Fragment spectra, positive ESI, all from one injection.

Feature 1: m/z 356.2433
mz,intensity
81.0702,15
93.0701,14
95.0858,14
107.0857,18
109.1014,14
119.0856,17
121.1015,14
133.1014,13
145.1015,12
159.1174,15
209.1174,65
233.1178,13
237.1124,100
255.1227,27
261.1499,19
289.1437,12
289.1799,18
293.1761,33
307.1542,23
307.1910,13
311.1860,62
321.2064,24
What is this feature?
Best ion formula, uncertain: C19H34NO5+. Eluted at 9.2 min.
Peaks:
- m/z 81.0702 C6H9+
- m/z 93.0701 C7H9+
- m/z 95.0858 C7H11+
- m/z 107.0857 C8H11+
- m/z 109.1014 C8H13+
- m/z 119.0856 C9H11+
- m/z 121.1015 C9H13+
- m/z 145.1015 C11H13+
- m/z 159.1174 C12H15+
- m/z 209.1174 C12H17O3+
- m/z 255.1227 C13H19O5+
- m/z 289.1799 C18H25O3+
- m/z 307.1910 C18H27O4+
- m/z 311.1860 C17H27O5+
- m/z 321.2064 C19H29O4+

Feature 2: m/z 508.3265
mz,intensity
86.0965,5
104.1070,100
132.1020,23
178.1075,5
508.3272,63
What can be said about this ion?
[M+H]+ of C28H45NO7; probably CCC=CCC=CCC=CCC=CCC=CCC(=O)OCC(O)COC(OCC[N+](C)(C)C)C(=O)[O-] or a near isomer. Eluted at 9.1 min.
Possible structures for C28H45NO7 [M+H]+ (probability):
- CCC=CCC=CCC=CCC=CCC=CCC(=O)OCC(O)COC(OCC[N+](C)(C)C)C(=O)[O-]: 0.71
- other: 0.29
Peaks:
- m/z 86.0965 C5H12N+
- m/z 104.1070 C5H14NO+
- m/z 132.1020 C6H14NO2+
- m/z 178.1075 C7H16NO4+
- m/z 508.3272 C28H46NO7+ (precursor)

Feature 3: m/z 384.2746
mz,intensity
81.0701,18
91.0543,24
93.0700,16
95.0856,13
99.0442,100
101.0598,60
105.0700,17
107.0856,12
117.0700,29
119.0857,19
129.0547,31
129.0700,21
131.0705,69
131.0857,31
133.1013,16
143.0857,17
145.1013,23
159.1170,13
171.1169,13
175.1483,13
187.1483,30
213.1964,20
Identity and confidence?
Likely the lipid FA 20:4;O3 methyl ester (C21H34O5, [M+NH4]+). Eluted at 9.1 min.
Peaks:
- m/z 81.0701 C6H9+
- m/z 91.0543 C7H7+
- m/z 93.0700 C7H9+
- m/z 95.0856 C7H11+
- m/z 99.0442 C5H7O2+
- m/z 101.0598 C5H9O2+
- m/z 105.0700 C8H9+
- m/z 107.0856 C8H11+
- m/z 117.0700 C9H9+
- m/z 119.0857 C9H11+
- m/z 129.0547 C6H9O3+
- m/z 129.0700 C10H9+
- m/z 131.0705 C6H11O3+
- m/z 131.0857 C10H11+
- m/z 143.0857 C11H11+
- m/z 145.1013 C11H13+
- m/z 159.1170 C12H15+
- m/z 171.1169 C13H15+
- m/z 175.1483 C13H19+
- m/z 187.1483 C14H19+

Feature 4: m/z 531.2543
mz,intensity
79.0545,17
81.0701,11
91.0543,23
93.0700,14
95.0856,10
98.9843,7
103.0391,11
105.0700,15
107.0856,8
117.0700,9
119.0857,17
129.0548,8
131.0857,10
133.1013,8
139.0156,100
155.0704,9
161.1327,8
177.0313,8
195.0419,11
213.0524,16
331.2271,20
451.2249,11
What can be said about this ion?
Low-mass fragments fit 161.1327 C12H17+, 155.0704 C8H11O3+, 131.0857 C10H11+, 129.0548 C6H9O3+, 119.0857 C9H11+, 117.0700 C9H9+, 107.0856 C8H11+, 105.0700 C8H9+, 103.0391 C4H7O3+, 95.0856 C7H11+, 93.0700 C7H9+, 91.0543 C7H7+, 81.0701 C6H9+, 79.0545 C6H7+. Tentative formulas, best first: C26H44O7PS+, score 0.10. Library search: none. Eluted at 9.2 min.

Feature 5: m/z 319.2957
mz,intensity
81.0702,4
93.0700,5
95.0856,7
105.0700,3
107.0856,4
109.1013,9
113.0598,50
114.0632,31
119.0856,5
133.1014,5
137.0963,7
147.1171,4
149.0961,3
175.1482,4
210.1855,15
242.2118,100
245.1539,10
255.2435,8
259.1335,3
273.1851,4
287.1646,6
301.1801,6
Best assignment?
Low-mass fragments fit 113.0598 C6H9O2+, 109.1013 C8H13+, 95.0856 C7H11+. No confident formula. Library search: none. Eluted at 9.2 min.

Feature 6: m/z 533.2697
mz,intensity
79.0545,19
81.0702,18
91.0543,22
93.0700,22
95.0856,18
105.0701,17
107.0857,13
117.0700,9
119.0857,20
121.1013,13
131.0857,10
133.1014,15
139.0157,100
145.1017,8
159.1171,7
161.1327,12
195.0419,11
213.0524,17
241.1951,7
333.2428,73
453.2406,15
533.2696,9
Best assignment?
Low-mass fragments fit 161.1327 C12H17+, 159.1171 C12H15+, 145.1017 C11H13+, 131.0857 C10H11+, 121.1013 C9H13+, 119.0857 C9H11+, 117.0700 C9H9+, 107.0857 C8H11+, 105.0701 C8H9+, 95.0856 C7H11+, 93.0700 C7H9+, 91.0543 C7H7+, 81.0702 C6H9+, 79.0545 C6H7+. No confident formula. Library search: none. Eluted at 9.3 min.

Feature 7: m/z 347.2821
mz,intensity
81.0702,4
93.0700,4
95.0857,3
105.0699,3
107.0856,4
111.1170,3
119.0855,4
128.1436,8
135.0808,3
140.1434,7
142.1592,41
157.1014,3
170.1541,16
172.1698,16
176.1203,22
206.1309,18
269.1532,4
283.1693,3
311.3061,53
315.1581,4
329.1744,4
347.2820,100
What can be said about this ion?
Neutral losses: HCl to 311.3061. Low-mass fragments fit 172.1698 C10H22NO+, 170.1541 C10H20NO+, 142.1592 C9H20N+, 140.1434 C9H18N+, 135.0808 C9H11O+, 128.1436 C8H18N+, 119.0855 C9H11+, 111.1170 C8H15+, 107.0856 C8H11+, 105.0699 C8H9+, 95.0857 C7H11+, 93.0700 C7H9+, 81.0702 C6H9+. No confident formula. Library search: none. Eluted at 9.0 min.

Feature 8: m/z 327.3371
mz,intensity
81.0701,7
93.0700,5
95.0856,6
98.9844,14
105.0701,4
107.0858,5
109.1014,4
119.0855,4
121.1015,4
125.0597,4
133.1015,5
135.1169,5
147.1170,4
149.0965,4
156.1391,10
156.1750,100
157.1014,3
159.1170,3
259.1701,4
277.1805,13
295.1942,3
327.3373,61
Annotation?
Best ion formula, uncertain: C20H43N2O+. A better scan would help confirm this. Eluted at 9.3 min.
Peaks:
- m/z 81.0701 C6H9+
- m/z 93.0700 C7H9+
- m/z 95.0856 C7H11+
- m/z 107.0858 C8H11+
- m/z 135.1169 C10H15+
- m/z 156.1391 C9H18NO+
- m/z 156.1750 C10H22N+
- m/z 327.3373 C20H43N2O+ (precursor)

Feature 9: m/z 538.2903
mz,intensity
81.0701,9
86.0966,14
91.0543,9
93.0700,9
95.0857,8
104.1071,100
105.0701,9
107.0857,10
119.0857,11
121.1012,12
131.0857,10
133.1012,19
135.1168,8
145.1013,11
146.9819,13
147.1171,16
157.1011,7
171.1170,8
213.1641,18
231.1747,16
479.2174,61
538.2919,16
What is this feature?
Best ion formula, uncertain: C26H46NNaO7P+. Eluted at 9.4 min.
Peaks:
- m/z 81.0701 C6H9+
- m/z 86.0966 C5H12N+
- m/z 91.0543 C7H7+
- m/z 93.0700 C7H9+
- m/z 95.0857 C7H11+
- m/z 104.1071 C5H14NO+
- m/z 105.0701 C8H9+
- m/z 107.0857 C8H11+
- m/z 119.0857 C9H11+
- m/z 121.1012 C9H13+
- m/z 131.0857 C10H11+
- m/z 135.1168 C10H15+
- m/z 145.1013 C11H13+
- m/z 146.9819 C2H5NaO4P+
- m/z 147.1171 C11H15+
- m/z 157.1011 C12H13+
- m/z 171.1170 C13H15+
- m/z 213.1641 C16H21+
- m/z 231.1747 C16H23O+
- m/z 479.2174 C23H37NaO7P+
- m/z 538.2919 C26H46NNaO7P+ (precursor)

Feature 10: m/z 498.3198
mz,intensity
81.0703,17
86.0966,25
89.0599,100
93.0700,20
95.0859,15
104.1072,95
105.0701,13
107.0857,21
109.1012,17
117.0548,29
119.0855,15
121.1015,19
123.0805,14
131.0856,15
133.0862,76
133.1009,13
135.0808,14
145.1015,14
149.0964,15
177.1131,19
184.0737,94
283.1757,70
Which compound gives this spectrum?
Ion C23H49NO8P+, likely [M+H]+ of C23H48NO8P; structure open. Likely class: Glycerophospholipids. A better scan would help confirm this. Eluted at 9.3 min.
Peaks:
- m/z 81.0703 C6H9+
- m/z 86.0966 C5H12N+
- m/z 89.0599 C4H9O2+
- m/z 93.0700 C7H9+
- m/z 95.0859 C7H11+
- m/z 104.1072 C5H14NO+
- m/z 105.0701 C8H9+
- m/z 107.0857 C8H11+
- m/z 109.1012 C8H13+
- m/z 117.0548 C5H9O3+
- m/z 119.0855 C9H11+
- m/z 121.1015 C9H13+
- m/z 123.0805 C8H11O+
- m/z 131.0856 C10H11+
- m/z 135.0808 C9H11O+
- m/z 145.1015 C11H13+
- m/z 149.0964 C10H13O+
- m/z 177.1131 C8H17O4+
- m/z 184.0737 C5H15NO4P+

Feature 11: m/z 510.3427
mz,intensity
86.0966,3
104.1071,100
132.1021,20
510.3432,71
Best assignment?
[M+H]+ of C28H47NO7; probably LDGCC 18:4, CCC=CCC=CCC=CCC=CCCCCC(=O)OCC(O)COC(OCC[N+](C)(C)C)C(=O)[O-] or a near isomer. Likely class: Fatty Acyls. Eluted at 9.4 min.
Possible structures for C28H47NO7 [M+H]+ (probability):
- LDGCC 18:4, CCC=CCC=CCC=CCC=CCCCCC(=O)OCC(O)COC(OCC[N+](C)(C)C)C(=O)[O-]: 0.78
- other: 0.22
Peaks:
- m/z 104.1071 C5H14NO+
- m/z 132.1021 C6H14NO2+
- m/z 510.3432 C28H48NO7+ (precursor)

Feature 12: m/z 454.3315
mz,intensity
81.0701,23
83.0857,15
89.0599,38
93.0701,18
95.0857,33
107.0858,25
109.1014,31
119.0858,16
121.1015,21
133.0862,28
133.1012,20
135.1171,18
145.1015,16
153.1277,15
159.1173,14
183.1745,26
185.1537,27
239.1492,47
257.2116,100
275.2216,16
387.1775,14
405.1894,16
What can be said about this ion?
Ion C29H44NO3+, likely [M+NH4]+ of C29H40O3; structure open. Eluted at 9.2 min.
Peaks:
- m/z 81.0701 C6H9+
- m/z 83.0857 C6H11+
- m/z 93.0701 C7H9+
- m/z 95.0857 C7H11+
- m/z 107.0858 C8H11+
- m/z 109.1014 C8H13+
- m/z 119.0858 C9H11+
- m/z 121.1015 C9H13+
- m/z 135.1171 C10H15+
- m/z 145.1015 C11H13+
- m/z 153.1277 C10H17O+
- m/z 159.1173 C12H15+
- m/z 183.1745 C12H23O+
- m/z 185.1537 C11H21O2+
- m/z 257.2116 C15H29O3+

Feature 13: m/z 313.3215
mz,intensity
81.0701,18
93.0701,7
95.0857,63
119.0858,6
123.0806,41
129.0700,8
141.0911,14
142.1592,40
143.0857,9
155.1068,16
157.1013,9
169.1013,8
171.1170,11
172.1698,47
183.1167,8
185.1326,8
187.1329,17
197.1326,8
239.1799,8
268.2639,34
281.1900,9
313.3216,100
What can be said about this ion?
Ion C19H41N2O+, likely [M+H]+ of C19H40N2O; structure open. Eluted at 9.3 min.
Peaks:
- m/z 81.0701 C6H9+
- m/z 93.0701 C7H9+
- m/z 95.0857 C7H11+
- m/z 119.0858 C9H11+
- m/z 123.0806 C8H11O+
- m/z 142.1592 C9H20N+
- m/z 172.1698 C10H22NO+
- m/z 268.2639 C17H34NO+
- m/z 313.3216 C19H41N2O+ (precursor)

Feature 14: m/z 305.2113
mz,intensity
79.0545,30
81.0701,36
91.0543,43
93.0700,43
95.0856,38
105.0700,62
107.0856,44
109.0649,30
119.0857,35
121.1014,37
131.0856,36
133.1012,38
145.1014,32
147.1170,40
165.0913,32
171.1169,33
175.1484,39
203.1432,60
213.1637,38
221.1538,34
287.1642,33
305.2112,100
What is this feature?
A weak lead: MG 16:4, C19H30O4, [M+H-H2O]+. Eluted at 9.1 min.
Peaks:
- m/z 79.0545 C6H7+
- m/z 81.0701 C6H9+
- m/z 91.0543 C7H7+
- m/z 93.0700 C7H9+
- m/z 95.0856 C7H11+
- m/z 105.0700 C8H9+
- m/z 107.0856 C8H11+
- m/z 109.0649 C7H9O+
- m/z 119.0857 C9H11+
- m/z 121.1014 C9H13+
- m/z 131.0856 C10H11+
- m/z 145.1014 C11H13+
- m/z 147.1170 C11H15+
- m/z 165.0913 C10H13O2+
- m/z 171.1169 C13H15+
- m/z 175.1484 C13H19+
- m/z 203.1432 C14H19O+
- m/z 213.1637 C16H21+
- m/z 221.1538 C14H21O2+
- m/z 305.2112 C19H29O3+ (precursor)

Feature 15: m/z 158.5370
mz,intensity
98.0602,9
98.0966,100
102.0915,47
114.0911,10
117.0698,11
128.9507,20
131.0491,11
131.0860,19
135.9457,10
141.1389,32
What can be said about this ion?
No confident formula. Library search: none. Eluted at 9.1 min.

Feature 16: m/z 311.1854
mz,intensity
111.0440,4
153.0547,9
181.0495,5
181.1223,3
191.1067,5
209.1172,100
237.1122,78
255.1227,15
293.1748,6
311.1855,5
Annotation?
Best ion formula, uncertain: C17H27O5+. Eluted at 9.1 min.
Peaks:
- m/z 111.0440 C6H7O2+
- m/z 153.0547 C8H9O3+
- m/z 181.0495 C9H9O4+
- m/z 191.1067 C12H15O2+
- m/z 209.1172 C12H17O3+
- m/z 237.1122 C13H17O4+
- m/z 255.1227 C13H19O5+
- m/z 293.1748 C17H25O4+
- m/z 311.1855 C17H27O5+ (precursor)

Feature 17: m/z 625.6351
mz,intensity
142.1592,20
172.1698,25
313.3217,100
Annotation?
Best ion formula, uncertain: C38H81N4O2+. Eluted at 9.1 min.
Peaks:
- m/z 142.1592 C9H20N+
- m/z 172.1698 C10H22NO+
- m/z 313.3217 C19H41N2O+

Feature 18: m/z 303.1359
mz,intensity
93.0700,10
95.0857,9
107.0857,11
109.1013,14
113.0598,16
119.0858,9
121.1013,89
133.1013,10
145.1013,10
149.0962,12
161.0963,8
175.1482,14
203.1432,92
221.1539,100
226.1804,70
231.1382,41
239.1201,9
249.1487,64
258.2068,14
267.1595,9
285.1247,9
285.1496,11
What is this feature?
Low-mass fragments fit 149.0962 C10H13O+, 145.1013 C11H13+, 121.1013 C9H13+, 119.0858 C9H11+, 113.0598 C6H9O2+, 109.1013 C8H13+, 107.0857 C8H11+, 95.0857 C7H11+, 93.0700 C7H9+. Tentative formulas, best first: C14H24O5P+, score 0.19. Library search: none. Eluted at 9.0 min.

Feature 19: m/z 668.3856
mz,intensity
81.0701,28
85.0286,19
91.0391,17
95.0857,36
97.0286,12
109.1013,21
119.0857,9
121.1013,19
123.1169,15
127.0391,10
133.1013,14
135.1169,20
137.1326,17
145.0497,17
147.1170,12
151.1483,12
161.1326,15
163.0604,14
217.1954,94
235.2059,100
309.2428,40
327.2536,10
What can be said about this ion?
Best ion formula, uncertain: C31H58NO14+. Eluted at 9.3 min.
Peaks:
- m/z 81.0701 C6H9+
- m/z 85.0286 C4H5O2+
- m/z 91.0391 C3H7O3+
- m/z 95.0857 C7H11+
- m/z 97.0286 C5H5O2+
- m/z 109.1013 C8H13+
- m/z 119.0857 C9H11+
- m/z 121.1013 C9H13+
- m/z 123.1169 C9H15+
- m/z 127.0391 C6H7O3+
- m/z 135.1169 C10H15+
- m/z 137.1326 C10H17+
- m/z 145.0497 C6H9O4+
- m/z 147.1170 C11H15+
- m/z 151.1483 C11H19+
- m/z 161.1326 C12H17+
- m/z 163.0604 C6H11O5+
- m/z 217.1954 C16H25+
- m/z 235.2059 C16H27O+
- m/z 309.2428 C19H33O3+
- m/z 327.2536 C19H35O4+

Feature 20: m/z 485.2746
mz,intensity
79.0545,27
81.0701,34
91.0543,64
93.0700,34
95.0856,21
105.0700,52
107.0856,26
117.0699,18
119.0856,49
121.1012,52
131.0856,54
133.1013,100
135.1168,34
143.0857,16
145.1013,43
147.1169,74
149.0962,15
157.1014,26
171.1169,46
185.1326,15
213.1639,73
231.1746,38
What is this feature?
A weak lead: MGMG 16:4, C25H40O9, [M+H]+. Eluted at 9.1 min.
Peaks:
- m/z 79.0545 C6H7+
- m/z 81.0701 C6H9+
- m/z 91.0543 C7H7+
- m/z 93.0700 C7H9+
- m/z 95.0856 C7H11+
- m/z 105.0700 C8H9+
- m/z 107.0856 C8H11+
- m/z 117.0699 C9H9+
- m/z 119.0856 C9H11+
- m/z 121.1012 C9H13+
- m/z 131.0856 C10H11+
- m/z 135.1168 C10H15+
- m/z 143.0857 C11H11+
- m/z 145.1013 C11H13+
- m/z 147.1169 C11H15+
- m/z 149.0962 C10H13O+
- m/z 157.1014 C12H13+
- m/z 171.1169 C13H15+
- m/z 185.1326 C14H17+
- m/z 213.1639 C16H21+
- m/z 231.1746 C16H23O+

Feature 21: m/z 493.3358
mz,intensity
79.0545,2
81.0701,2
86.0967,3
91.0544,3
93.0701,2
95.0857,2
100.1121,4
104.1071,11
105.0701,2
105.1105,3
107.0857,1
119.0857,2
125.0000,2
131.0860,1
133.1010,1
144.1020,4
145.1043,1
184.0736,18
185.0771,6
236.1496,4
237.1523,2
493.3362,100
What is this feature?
Low-mass fragments fit 144.1020 C7H14NO2+, 131.0860 C10H11+, 119.0857 C9H11+, 107.0857 C8H11+, 105.0701 C8H9+, 104.1071 C5H14NO+, 100.1121 C6H14N+, 95.0857 C7H11+, 93.0701 C7H9+, 91.0544 C7H7+, 86.0967 C5H12N+, 81.0701 C6H9+, 79.0545 C6H7+. No confident formula. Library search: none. Eluted at 9.3 min.

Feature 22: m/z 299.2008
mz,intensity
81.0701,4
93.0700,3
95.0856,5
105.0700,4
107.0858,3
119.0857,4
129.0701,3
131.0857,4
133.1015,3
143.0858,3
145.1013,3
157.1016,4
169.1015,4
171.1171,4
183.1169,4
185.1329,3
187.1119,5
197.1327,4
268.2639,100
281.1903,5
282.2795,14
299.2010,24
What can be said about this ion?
The ion is C20H27O2+. Much of the strong signal is not assigned to this ion. Eluted at 9.2 min.

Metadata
Source given for the study: Ocean Environmental Samples
MS platform: Q Exactive
Method: Q Exactive
Dataset: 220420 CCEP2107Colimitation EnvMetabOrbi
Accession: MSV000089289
